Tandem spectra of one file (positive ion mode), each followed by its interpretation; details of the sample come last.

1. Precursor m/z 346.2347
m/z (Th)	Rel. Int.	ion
301.1792	0.28
265.1585	0.12
249.1097	0.16
233.1495	0.14	C10H21N2O4+
215.1391	0.27	C10H19N2O3+
187.1443	0.60	C9H19N2O2+
86.0965	1.00	C5H12N+
74.0603	0.13	C3H8NO+
72.0810	0.17	C4H10N+
70.0654	0.21	C4H8N+
Result: Tentatively Thr-Leu-Ile, CCC(C)C(NC(=O)C(CC(C)C)NC(=O)C(N)C(C)O)C(=O)O or a related isomer (C16H31N3O5, [M+H]+). Likely class: Polypeptides. RT 140 s.
Candidates for C16H31N3O5 [M+H]+, with the chance of each: Thr-Ile-Ile, CCC(C)C(NC(=O)C(NC(=O)C(N)C(C)O)C(C)CC)C(=O)O: 0.18; Thr-Leu-Ile, CCC(C)C(NC(=O)C(CC(C)C)NC(=O)C(N)C(C)O)C(=O)O: 0.05; Thr-Ile-Leu, CCC(C)C(NC(=O)C(N)C(C)O)C(=O)NC(CC(C)C)C(=O)O: 0.04; other: 0.73

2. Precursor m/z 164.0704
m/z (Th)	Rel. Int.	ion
164.0704	0.28	C9H10NO2+ precursor
147.0442	0.22	C9H7O2+ loss of NH3
142.9671	0.05
139.9825	0.07
137.0795	0.11
136.0760	1.00	C8H10NO+ loss of CO
120.0809	0.15	C8H10N+ loss of CO2
119.0496	0.04	C8H7O+ loss of CH3NO
116.9663	0.04
91.0542	0.04	C7H7+ loss of C2H3NO2
Result: Tentatively Tyrosine, NC(Cc1ccc(O)cc1)C(=O)O or a related isomer (C9H11NO3, [M+H-H2O]+). RT 144 s.
Candidates for C9H11NO3 [M+H-H2O]+, with the chance of each: Tyrosine, NC(Cc1ccc(O)cc1)C(=O)O: 0.07; 3-Hydroxyphenylalanine, NC(Cc1cccc(O)c1)C(=O)O: 0.03; other: 0.90

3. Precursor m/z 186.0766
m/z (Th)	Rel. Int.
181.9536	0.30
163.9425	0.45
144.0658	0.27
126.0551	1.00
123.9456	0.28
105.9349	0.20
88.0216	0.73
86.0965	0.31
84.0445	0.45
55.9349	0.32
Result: The ion is C8H12NO4+. RT 144 s.

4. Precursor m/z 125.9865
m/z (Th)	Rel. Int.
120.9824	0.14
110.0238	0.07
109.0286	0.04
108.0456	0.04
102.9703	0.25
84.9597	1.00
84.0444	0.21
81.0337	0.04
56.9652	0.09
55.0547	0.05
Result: Likely calcium adduct ion: CaC3H4NO2+. RT 145 s.

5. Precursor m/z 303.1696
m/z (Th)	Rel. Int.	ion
257.1283	0.06	C15H17N2O2+ loss of C2H6O
181.1055	0.14
180.1021	1.00	C10H14NO2+
179.1067	0.05	C11H15O2+
164.0730	0.13
126.0221	0.05
124.0760	0.26	C7H10NO+
120.0809	0.05	C8H10N+
86.0965	0.08	C5H12N+
70.0655	0.05	C4H8N+
Result: Ion formula probably C17H23N2O3+. RT 150 s.

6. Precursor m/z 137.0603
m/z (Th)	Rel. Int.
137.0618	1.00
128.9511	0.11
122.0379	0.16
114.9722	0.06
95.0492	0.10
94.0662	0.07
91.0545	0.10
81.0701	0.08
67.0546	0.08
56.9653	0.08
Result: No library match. Formula: undetermined. Precursor loses C2H2O to 95.0492, CH2O2 to 91.0545. Low-mass fragments fit 91.0545 C7H7+, 81.0701 C6H9+, 67.0546 C5H7+. Commonly read as 91.0545 (benzyl or tropylium), though other structures fit. RT 150 s.

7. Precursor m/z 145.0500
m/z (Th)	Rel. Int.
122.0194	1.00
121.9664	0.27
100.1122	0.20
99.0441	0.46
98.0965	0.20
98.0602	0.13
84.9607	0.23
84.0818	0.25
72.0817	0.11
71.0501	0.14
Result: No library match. Formula: undetermined. Precursor loses CH2O2 to 99.0441, C2H2O3 to 71.0501. Low-mass fragments fit 71.0501 C4H7O+. RT 152 s.

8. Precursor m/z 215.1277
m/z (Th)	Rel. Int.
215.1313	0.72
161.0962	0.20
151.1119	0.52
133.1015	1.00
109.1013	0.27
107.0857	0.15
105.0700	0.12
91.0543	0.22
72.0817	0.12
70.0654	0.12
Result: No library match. Formula: undetermined. Precursor loses 3 H2O to 161.0962, CH2O2 + H2O to 151.1119. Low-mass fragments fit 109.1013 C8H13+, 107.0857 C8H11+, 72.0817 C4H10N+, 70.0654 C4H8N+. RT 152 s.

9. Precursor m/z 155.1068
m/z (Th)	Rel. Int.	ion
131.9746	0.19
114.0551	0.10
113.9639	0.34
110.0714	0.54
109.1013	0.36	C8H13+ loss of CH2O2
90.9476	0.09
81.0701	0.20	C6H9+ loss of C3H6O2
72.9374	0.17
67.0546	1.00	C5H7+ loss of C4H8O2
55.0547	0.12	C4H7+
Result: Likely formula C9H14O2 ([M+H]+, ion C9H15O2+). RT 153 s.

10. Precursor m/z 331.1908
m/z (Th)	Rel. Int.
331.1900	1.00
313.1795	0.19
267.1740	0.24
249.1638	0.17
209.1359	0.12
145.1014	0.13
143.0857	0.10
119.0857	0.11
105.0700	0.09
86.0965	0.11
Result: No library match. Formula: undetermined. Precursor loses H2O to 313.1795, CH2O2 + H2O to 267.1740. Low-mass fragments fit 145.1014 C11H13+, 143.0857 C11H11+, 119.0857 C9H11+, 105.0700 C8H9+, 86.0965 C5H12N+. Commonly read as 86.0965 (leucine or isoleucine immonium), though other structures fit. RT 155 s.

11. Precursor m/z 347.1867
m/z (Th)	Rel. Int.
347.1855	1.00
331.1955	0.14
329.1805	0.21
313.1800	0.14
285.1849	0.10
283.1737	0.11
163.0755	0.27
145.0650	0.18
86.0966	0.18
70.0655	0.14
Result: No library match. Ranked ion formulas (unconfirmed): C19H28N2O2P+ 0.13; C20H28ClN2O+ 0.08. Low-mass fragments fit 86.0966 C5H12N+, 70.0655 C4H8N+. Commonly read as 86.0966 (leucine or isoleucine immonium), 70.0655 (proline immonium), though other structures fit. RT 155 s.

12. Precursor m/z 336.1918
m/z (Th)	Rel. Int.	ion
205.0973	0.05	C11H13N2O2+
177.1024	0.27	C10H13N2O+
171.1129	0.17	C8H15N2O2+
167.0899	0.04
166.0864	0.36	C9H12NO2+
144.1219	0.08
143.1181	1.00	C7H15N2O+
121.0843	0.06
120.0810	0.68	C8H10N+
86.0965	0.66	C5H12N+
Result: Tentatively Gly-Leu-Phe, CC(C)CC(NC(=O)CN)C(=O)NC(Cc1ccccc1)C(=O)O or a related isomer (C17H25N3O4, [M+H]+). Likely class: Carboxylic acids and derivatives. RT 157 s.
Candidates for C17H25N3O4 [M+H]+, with the chance of each: Gly-Leu-Phe, CC(C)CC(NC(=O)CN)C(=O)NC(Cc1ccccc1)C(=O)O: 0.29; Gly-Phe-Leu, CC(C)CC(NC(=O)C(Cc1ccccc1)NC(=O)CN)C(=O)O: 0.05; Gly-Phe-Ile, CCC(C)C(NC(=O)C(Cc1ccccc1)NC(=O)CN)C(=O)O: 0.05; Gly-Ile-Phe, CCC(C)C(NC(=O)CN)C(=O)NC(Cc1ccccc1)C(=O)O: 0.05; other: 0.56

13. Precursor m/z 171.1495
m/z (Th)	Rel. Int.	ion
171.1493	1.00	C9H19N2O+ precursor
150.0143	0.23
148.9773	0.26
122.0195	0.16
109.1014	0.10	C8H13+ loss of CH6N2O
89.0710	0.84	C3H9N2O+ loss of C6H10
86.0966	0.16	C5H12N+ loss of C4H7NO
83.0857	0.16	C6H11+ loss of C3H8N2O
72.0447	0.52	C3H6NO+ loss of C6H13N
55.0548	0.08	C4H7+
Result: [M+H]+ of C9H18N2O; best candidate, uncertain: 3-Cyclohexyl-1,1-dimethylurea, CN(C)C(=O)NC1CCCCC1. RT 157 s.
Candidates for C9H18N2O [M+H]+, with the chance of each: 3-Cyclohexyl-1,1-dimethylurea, CN(C)C(=O)NC1CCCCC1: 0.61; other: 0.39

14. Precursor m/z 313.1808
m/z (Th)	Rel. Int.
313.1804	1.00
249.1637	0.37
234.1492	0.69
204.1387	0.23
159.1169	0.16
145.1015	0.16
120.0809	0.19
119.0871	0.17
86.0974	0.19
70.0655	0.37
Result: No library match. Formula: undetermined. Precursor loses CH2O2 + H2O to 249.1637. Low-mass fragments fit 159.1169 C12H15+, 145.1015 C11H13+, 120.0809 C8H10N+, 86.0974 C5H12N+, 70.0655 C4H8N+. Commonly read as 120.0809 (phenylalanine immonium), 86.0974 (leucine or isoleucine immonium), 70.0655 (proline immonium), though other structures fit. RT 158 s.

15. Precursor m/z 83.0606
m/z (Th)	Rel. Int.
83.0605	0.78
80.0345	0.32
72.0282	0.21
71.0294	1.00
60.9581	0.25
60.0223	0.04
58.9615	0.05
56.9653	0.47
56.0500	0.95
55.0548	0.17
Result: The ion is C4H7N2+. This scan alone may not settle the call. Much of the strong signal is not assigned to this ion. RT 159 s.

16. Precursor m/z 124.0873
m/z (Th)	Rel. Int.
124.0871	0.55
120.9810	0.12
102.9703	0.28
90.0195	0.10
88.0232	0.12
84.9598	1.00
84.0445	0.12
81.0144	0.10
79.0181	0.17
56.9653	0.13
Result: Ion formula probably C6H10N3+. This spectrum alone may not be enough to confirm it. Much of the strong signal is not assigned to this ion. RT 160 s.

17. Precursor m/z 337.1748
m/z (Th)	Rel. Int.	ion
183.0851	0.11
182.0815	0.92	C9H12NO3+
165.0742	0.12
164.0706	1.00	C9H10NO2+
136.0760	0.10	C8H10NO+
124.0760	0.12	C7H10NO+
86.0965	0.04	C5H12N+
Result: Likely formula C17H24N2O5 ([M+H]+, ion C17H25N2O5+). This scan alone may not settle the call. RT 163 s.

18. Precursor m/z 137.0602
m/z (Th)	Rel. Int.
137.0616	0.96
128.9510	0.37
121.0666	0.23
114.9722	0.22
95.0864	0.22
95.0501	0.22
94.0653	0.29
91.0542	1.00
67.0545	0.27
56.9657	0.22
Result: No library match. Formula: undetermined. Precursor loses C2H2O to 95.0501, CH2O2 to 91.0542. Low-mass fragments fit 95.0501 C6H7O+, 91.0542 C7H7+, 67.0545 C5H7+. Commonly read as 91.0542 (benzyl or tropylium), though other structures fit. RT 164 s.

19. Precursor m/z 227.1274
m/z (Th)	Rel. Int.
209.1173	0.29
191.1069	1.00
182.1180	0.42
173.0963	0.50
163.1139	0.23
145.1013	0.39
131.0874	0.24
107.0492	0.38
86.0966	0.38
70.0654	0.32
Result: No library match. Formula: undetermined. Precursor loses H2O to 209.1173, 2 H2O to 191.1069, 3 H2O to 173.0963. Low-mass fragments fit 86.0966 C5H12N+, 70.0654 C4H8N+. Commonly read as 86.0966 (leucine or isoleucine immonium), 70.0654 (proline immonium), though other structures fit. RT 165 s.

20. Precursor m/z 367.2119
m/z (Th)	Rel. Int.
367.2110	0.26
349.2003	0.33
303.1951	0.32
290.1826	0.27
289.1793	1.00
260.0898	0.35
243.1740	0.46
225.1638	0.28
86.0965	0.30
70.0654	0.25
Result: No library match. Formula: undetermined. Precursor loses H2O to 349.2003, CH2O2 + H2O to 303.1951. Low-mass fragments fit 86.0965 C5H12N+, 70.0654 C4H8N+. Commonly read as 86.0965 (leucine or isoleucine immonium), 70.0654 (proline immonium), though other structures fit. RT 166 s.

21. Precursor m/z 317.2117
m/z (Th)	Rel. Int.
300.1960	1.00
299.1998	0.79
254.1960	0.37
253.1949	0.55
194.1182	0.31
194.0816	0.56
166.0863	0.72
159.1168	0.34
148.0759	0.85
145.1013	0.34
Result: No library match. Formula: undetermined. Precursor loses CH2O2 + H2O to 253.1949. Low-mass fragments fit 159.1168 C12H15+, 145.1013 C11H13+. RT 169 s.

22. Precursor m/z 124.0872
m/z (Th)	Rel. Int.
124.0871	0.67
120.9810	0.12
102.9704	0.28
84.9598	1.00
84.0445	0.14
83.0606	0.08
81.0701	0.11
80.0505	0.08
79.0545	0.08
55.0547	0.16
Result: Ion formula probably C6H10N3+. RT 172 s.

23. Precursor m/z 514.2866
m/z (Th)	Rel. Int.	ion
478.2638	0.29	C26H40NO5S+ loss of 2 H2O
460.2522	0.24	C26H38NO4S+ loss of 3 H2O
353.2479	0.35	C24H33O2+
336.2460	0.16
335.2366	0.57	C24H31O+
227.1434	0.17	C16H19O+
208.0639	0.36	C7H14NO4S+
126.0238	1.00
86.0965	0.33	C5H12N+
70.0655	0.26	C4H8N+
Result: Likely formula C26H43NO7S ([M+H]+, ion C26H44NO7S+). RT 178 s.
Candidates for C26H43NO7S [M+H]+, with the chance of each: 7-oxo-taurodeoxycholate, CC(CCC(=O)NCCS(=O)(=O)O)C1CCC2C3C(=O)CC4CC(O)CCC4(C)C3CC(O)C12C: 0.11; CC(CCC(=O)NCCS(=O)(=O)O)C1CCC2C3C(=O)C(O)C4CC(O)CCC4(C)C3CCC12C (in silico): 0.06; other: 0.83

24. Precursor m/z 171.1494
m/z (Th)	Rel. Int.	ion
171.1493	1.00	C9H19N2O+ precursor
150.0144	0.22
148.9773	0.15
130.9683	0.06
125.9626	0.06
122.0196	0.12
89.0710	0.89	C3H9N2O+ loss of C6H10
83.0857	0.17	C6H11+ loss of C3H8N2O
72.0447	0.55	C3H6NO+ loss of C6H13N
55.0552	0.07	C4H7+
Result: [M+H]+ of C9H18N2O; best candidate, uncertain: 3-Cyclohexyl-1,1-dimethylurea, CN(C)C(=O)NC1CCCCC1. RT 178 s.
Candidates for C9H18N2O [M+H]+, with the chance of each: 3-Cyclohexyl-1,1-dimethylurea, CN(C)C(=O)NC1CCCCC1: 0.62; other: 0.38

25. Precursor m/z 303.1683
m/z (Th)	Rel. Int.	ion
181.1055	0.11
180.1021	1.00	C10H14NO2+
138.0917	0.05	C8H12NO+
124.0759	0.24	C7H10NO+
Result: Ion formula probably C17H23N2O3+. RT 179 s.

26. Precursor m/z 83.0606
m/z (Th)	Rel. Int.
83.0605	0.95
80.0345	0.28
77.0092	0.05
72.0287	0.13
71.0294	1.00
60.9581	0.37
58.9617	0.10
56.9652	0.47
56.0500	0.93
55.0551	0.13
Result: The ion is C4H7N2+. This scan alone may not settle the call. Much of the strong signal is not assigned to this ion. RT 181 s.

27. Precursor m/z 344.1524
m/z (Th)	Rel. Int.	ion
344.1522	0.17	C16H26NO5S+ precursor
220.1415	0.20
219.1381	1.00	C14H19O2+
193.1592	0.15	C13H21O+
191.1433	0.67	C13H19O+
177.1277	0.23	C12H17O+
163.1482	0.14	C12H19+
149.0966	0.12	C10H13O+
135.0807	0.17	C9H11O+
86.0966	0.16	C5H12N+
Result: Likely formula C16H25NO5S ([M+H]+, ion C16H26NO5S+). RT 183 s.

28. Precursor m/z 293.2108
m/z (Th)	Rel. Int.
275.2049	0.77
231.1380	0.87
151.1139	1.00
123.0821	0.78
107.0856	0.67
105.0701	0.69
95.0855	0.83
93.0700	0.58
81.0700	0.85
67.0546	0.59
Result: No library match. Formula: undetermined. Low-mass fragments fit 107.0856 C8H11+, 105.0701 C8H9+, 95.0855 C7H11+, 93.0700 C7H9+, 81.0700 C6H9+, 67.0546 C5H7+. RT 187 s.

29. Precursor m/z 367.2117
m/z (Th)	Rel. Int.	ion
367.2124	0.22	C20H31O6+ precursor
349.2015	0.25	C20H29O5+ loss of H2O
331.1902	0.35	C20H27O4+ loss of 2 H2O
315.1956	0.18
303.1942	0.34	C19H27O3+ loss of CH2O2 + H2O
285.1848	0.38	C19H25O2+ loss of CH6O4
131.0706	1.00	C6H11O3+
107.0868	0.16
95.0865	0.16	C7H11+
55.0547	0.21	C4H7+
Result: Ion formula probably C20H31O6+. RT 188 s.

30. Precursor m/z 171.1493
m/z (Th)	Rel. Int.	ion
171.1493	1.00	C9H19N2O+ precursor
150.0143	0.17
148.9772	0.10
130.9682	0.05
126.0929	0.05
122.0193	0.08
89.0710	0.91	C3H9N2O+ loss of C6H10
83.0857	0.18	C6H11+ loss of C3H8N2O
72.0447	0.55	C3H6NO+ loss of C6H13N
55.0548	0.09	C4H7+
Result: [M+H]+ of C9H18N2O; best candidate, uncertain: 3-Cyclohexyl-1,1-dimethylurea, CN(C)C(=O)NC1CCCCC1. RT 189 s.
Candidates for C9H18N2O [M+H]+, with the chance of each: 3-Cyclohexyl-1,1-dimethylurea, CN(C)C(=O)NC1CCCCC1: 0.62; other: 0.38

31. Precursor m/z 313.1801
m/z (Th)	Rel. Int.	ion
297.1844	1.00
269.1897	0.49	C19H25O+ loss of CO2
251.1794	0.77	C19H23+ loss of CH2O3
229.1342	0.45
215.1796	0.92	C16H23+ loss of C4H2O3
199.9903	0.50
159.1169	0.62	C12H15+
148.0757	0.59
133.1015	0.58	C10H13+
81.0701	0.81	C6H9+
Result: Ion formula probably C20H25O3+. RT 190 s.

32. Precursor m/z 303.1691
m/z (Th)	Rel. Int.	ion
257.1284	0.08	C15H17N2O2+ loss of C2H6O
181.1056	0.10
180.1022	1.00	C10H14NO2+
150.0915	0.05	C9H12NO+
124.0760	0.20	C7H10NO+
Result: Ion formula probably C17H23N2O3+. RT 191 s.

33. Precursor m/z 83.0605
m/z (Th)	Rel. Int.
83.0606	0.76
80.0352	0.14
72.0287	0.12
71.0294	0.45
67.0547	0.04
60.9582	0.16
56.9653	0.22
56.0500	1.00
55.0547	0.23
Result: The ion is C4H7N2+. This scan alone may not settle the call. RT 191 s.

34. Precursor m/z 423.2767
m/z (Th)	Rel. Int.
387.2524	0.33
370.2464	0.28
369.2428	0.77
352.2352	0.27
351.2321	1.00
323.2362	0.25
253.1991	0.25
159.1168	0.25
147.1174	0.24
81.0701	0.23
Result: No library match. Formula: undetermined. Low-mass fragments fit 159.1168 C12H15+, 147.1174 C11H15+, 81.0701 C6H9+. RT 192 s.

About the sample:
Organism or sample type: Mus musculus
MS platform: Q-Exactive
Preparation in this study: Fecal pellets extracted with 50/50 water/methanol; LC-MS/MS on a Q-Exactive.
Genotype: LDLR knockout
Time: collection 16
Cage: 4
Material: feces
Setting: On counter
Treatment: room air control
Latitude and longitude as deposited: 32.84 N, 117.26 W
Dose: 8 weeks
Medium: high-fat diet
Extract: 50/50 water/methanol
Project: Mouse Fecal Metabolites
MassIVE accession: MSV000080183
